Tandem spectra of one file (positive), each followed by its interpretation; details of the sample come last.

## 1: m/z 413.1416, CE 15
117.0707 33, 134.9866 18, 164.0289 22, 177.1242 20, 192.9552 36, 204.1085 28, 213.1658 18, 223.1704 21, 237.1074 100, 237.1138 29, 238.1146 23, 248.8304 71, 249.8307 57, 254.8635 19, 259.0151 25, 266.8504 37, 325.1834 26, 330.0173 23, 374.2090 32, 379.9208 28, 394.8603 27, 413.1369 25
Fragments with one fitting formula: 117.0707 C9H9+. The spectrum may be mixed. tR 5.1 min.

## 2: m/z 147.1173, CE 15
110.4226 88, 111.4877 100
Tentative composition C11H15+. May be an in-source fragment. Some main peaks are unassigned, so the spectrum may be mixed. The spectrum may be mixed. tR 7.6 min.

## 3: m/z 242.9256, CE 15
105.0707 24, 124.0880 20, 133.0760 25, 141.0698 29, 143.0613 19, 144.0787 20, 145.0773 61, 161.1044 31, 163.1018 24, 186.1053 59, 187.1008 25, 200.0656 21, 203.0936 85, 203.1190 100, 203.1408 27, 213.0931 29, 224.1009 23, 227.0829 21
Unassigned. The spectrum may be mixed. tR 9.6 min.

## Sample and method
Acquired on: Waters SYNAPT G2-S
